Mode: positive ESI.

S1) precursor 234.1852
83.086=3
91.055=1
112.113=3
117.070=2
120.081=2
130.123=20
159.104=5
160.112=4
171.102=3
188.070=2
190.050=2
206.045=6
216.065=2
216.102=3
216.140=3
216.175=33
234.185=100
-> C15H24NO+; most likely C15H23NO as [M+H]+. No structure assigned. Confidence 0.85. Retention 3.9 min.
Peak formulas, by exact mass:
- m/z 234.185 precursor
- m/z 216.175 C15H22N+
- m/z 160.112 C11H14N+
- m/z 159.104 C11H13N+•
- m/z 130.123 C7H16NO+
- m/z 120.081 C8H10N+
- m/z 117.070 C9H9+
- m/z 112.113 C7H14N+
- m/z 91.055 C7H7+
- m/z 83.086 C6H11+

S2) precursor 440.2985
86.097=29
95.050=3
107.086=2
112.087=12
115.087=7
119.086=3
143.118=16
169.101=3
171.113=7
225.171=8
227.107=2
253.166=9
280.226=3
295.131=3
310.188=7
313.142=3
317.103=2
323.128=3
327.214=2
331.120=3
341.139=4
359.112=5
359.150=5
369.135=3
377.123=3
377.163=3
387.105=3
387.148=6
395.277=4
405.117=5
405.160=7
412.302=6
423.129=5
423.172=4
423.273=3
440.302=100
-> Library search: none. Ranked ion formulas (unconfirmed): C20H38N7O4+ (score 0.32, explains 54%). Losses from the precursor: NH3 to 423.273. Low-mass fragments fit 171.113 C8H15N2O2+, 169.101 C13H13+, 143.118 C7H15N2O+, 119.086 C9H11+, 115.087 C5H11N2O+, 112.087 C5H10N3+, 107.086 C8H11+, 95.050 C6H7O+, 86.097 C5H12N+. Commonly read as 86.097 (leucine or isoleucine immonium), though other structures fit. Retention 4.2 min.

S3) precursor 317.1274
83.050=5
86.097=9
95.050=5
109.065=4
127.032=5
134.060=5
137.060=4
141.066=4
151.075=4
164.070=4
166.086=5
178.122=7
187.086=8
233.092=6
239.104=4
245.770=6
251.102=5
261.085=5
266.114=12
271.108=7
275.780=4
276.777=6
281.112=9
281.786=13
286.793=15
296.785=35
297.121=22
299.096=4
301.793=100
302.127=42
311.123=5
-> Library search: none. No confident formula. Losses from the precursor: HF to 297.121. Low-mass fragments fit 86.097 C5H12N+. Retention 2.4 min.

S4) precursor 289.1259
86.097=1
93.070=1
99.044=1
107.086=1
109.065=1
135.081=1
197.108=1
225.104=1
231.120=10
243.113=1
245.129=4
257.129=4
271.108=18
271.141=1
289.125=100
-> Ion formula probably C11H22NaO7+. Another ion of the same compound would help confirm this. Retention 3.4 min.

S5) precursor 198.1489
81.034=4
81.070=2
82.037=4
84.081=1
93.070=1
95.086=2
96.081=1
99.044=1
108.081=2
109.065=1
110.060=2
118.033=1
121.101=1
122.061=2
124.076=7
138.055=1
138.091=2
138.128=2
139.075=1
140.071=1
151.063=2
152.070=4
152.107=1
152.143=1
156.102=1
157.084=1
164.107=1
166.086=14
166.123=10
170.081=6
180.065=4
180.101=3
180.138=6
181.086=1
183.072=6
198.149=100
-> Ion formula C11H20NO2+; adduct and structure open. Retention 2.1 min.

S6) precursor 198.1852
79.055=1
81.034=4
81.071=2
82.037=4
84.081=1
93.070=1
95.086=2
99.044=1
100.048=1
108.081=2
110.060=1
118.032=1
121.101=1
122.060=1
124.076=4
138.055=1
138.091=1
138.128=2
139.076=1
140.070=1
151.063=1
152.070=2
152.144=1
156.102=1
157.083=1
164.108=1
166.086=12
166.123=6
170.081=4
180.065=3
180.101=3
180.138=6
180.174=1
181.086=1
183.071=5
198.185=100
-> Ion formula probably C12H24NO+. The call may need more than this one scan. Retention 2.1 min.

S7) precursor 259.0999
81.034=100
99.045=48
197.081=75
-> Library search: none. Ranked ion formulas (unconfirmed): C12H19O4S+ (score 0.82, explains 82%). Top candidate: [M+H]+ of C12H18O4S. Assuming C12H19O4S+: fragments: 197.081 C10H13O4+, 99.045 C5H7O2+, 81.034 C5H5O+. Retention 3.1 min.

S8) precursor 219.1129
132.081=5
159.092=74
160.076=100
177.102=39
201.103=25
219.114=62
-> [M+H]+ of C12H14N2O2; a weak lead is N-Acetylserotonin, CC(=O)NCCc1c[nH]c2ccc(O)cc12 or something close to it. Likely class: Indoles and derivatives. Confidence 0.53. Retention 3.9 min.
Structure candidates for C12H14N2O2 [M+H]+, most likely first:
- N-Acetylserotonin, CC(=O)NCCc1c[nH]c2ccc(O)cc12, p=0.10
- N-[2-(2-oxo-1,3-dihydroindol-3-yl)ethyl]acetamide, CC(=O)NCCC1C(=O)Nc2ccccc21, p=0.09
- 1-acetyl-1,2,3,3a,8,8ahexahydropyrrolo[2,3-b]indol-3a-ol, CC(=O)N1CCC2(O)c3ccccc3NC12, p=0.04
- something else, p=0.77
Peak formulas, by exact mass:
- m/z 219.114 precursor
- m/z 201.103 C12H13N2O+
- m/z 177.102 C10H13N2O+
- m/z 160.076 C10H10NO+
- m/z 159.092 C10H11N2+
- m/z 132.081 C9H10N+

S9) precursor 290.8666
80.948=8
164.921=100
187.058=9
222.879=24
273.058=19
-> Reads as inorganic or metal-containing ion. Confidence 0.80. Retention 0.6 min.

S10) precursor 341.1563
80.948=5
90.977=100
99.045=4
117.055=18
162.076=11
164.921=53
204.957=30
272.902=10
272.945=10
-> Ion formula probably C12H25N2O9+. A better scan would help confirm this. Much of the strong signal is not assigned to this ion. Retention 0.6 min.

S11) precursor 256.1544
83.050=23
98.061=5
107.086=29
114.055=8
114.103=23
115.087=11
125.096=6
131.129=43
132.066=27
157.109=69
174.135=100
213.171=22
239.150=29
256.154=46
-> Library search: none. No confident formula. Low-mass fragments fit 132.066 C5H10NO3+, 131.129 C5H15N4+, 125.096 C8H13O+, 114.103 C5H12N3+, 114.055 C5H8NO2+, 107.086 C8H11+, 83.050 C5H7O+. Retention 3.4 min.

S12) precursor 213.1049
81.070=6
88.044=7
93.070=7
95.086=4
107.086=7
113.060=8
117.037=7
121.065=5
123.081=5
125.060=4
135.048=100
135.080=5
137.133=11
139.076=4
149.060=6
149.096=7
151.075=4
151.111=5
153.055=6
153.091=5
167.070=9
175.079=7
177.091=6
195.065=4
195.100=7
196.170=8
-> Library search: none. No confident formula. Low-mass fragments fit 149.096 C10H13O+, 137.133 C10H17+, 107.086 C8H11+, 93.070 C7H9+, 81.070 C6H9+. Retention 3.1 min.

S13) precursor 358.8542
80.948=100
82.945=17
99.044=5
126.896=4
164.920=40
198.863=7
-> Reads as inorganic or metal-containing ion. Confidence 0.65. Retention 0.6 min.

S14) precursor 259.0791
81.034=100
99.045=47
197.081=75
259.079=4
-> C9H16NaO7+; most likely C9H16O7 as [M+Na]+. No structure assigned. Another ion of the same compound would help confirm this. Confidence 0.78. Retention 2.7 min.
Peak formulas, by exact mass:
- m/z 259.079 precursor
- m/z 99.045 C5H7O2+
- m/z 81.034 C5H5O+

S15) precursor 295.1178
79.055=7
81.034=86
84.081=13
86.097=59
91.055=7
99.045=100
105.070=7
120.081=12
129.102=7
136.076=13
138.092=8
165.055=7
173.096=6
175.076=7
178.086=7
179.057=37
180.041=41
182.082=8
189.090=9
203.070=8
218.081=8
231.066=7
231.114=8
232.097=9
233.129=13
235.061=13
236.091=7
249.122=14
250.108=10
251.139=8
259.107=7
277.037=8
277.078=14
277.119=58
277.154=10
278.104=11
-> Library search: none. No confident formula. Low-mass fragments fit 138.092 C8H12NO+, 136.076 C8H10NO+, 129.102 C6H13N2O+, 120.081 C8H10N+, 105.070 C8H9+, 99.045 C5H7O2+, 86.097 C5H12N+, 84.081 C5H10N+, 81.034 C5H5O+, 79.055 C6H7+. Commonly read as 86.097 (leucine or isoleucine immonium), though other structures fit. Retention 2.3 min.

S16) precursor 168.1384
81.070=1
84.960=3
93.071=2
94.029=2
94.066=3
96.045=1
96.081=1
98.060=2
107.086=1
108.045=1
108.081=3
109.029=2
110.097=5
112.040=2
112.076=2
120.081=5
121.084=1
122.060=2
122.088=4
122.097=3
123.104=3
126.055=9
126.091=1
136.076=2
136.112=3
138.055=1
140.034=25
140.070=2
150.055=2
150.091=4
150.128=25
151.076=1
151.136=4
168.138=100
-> C10H18NO+; most likely C10H17NO as [M+H]+. No structure assigned. Confidence 0.79. Retention 1.6 min.
Structure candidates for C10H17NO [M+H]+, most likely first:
- Buccoxime, CC12CCCC(C)(CC1)C2=NO, p=0.07
- CC1=CC(=NO)C(C(C)C)CC1, p=0.03
- something else, p=0.90
Peak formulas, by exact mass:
- m/z 168.138 precursor
- m/z 150.128 C10H16N+
- m/z 136.112 C9H14N+
- m/z 126.091 C7H12NO+
- m/z 122.097 C8H12N+
- m/z 120.081 C8H10N+
- m/z 112.076 C6H10NO+
- m/z 110.097 C7H12N+
- m/z 108.081 C7H10N+
- m/z 107.086 C8H11+
- m/z 98.060 C5H8NO+
- m/z 96.081 C6H10N+
- m/z 96.045 C5H6NO+
- m/z 94.066 C6H8N+
- m/z 93.071 C7H9+
- m/z 81.070 C6H9+

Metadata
Source given for the study: environmental samples
MS platform: Q Exactive
Preparation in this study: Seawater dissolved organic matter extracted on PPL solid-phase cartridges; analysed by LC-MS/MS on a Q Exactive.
Run details: setting: coastal survey (SMART); extract: PPL solid phase extraction; material: seawater dissolved organic matter (PPL extract)
Project: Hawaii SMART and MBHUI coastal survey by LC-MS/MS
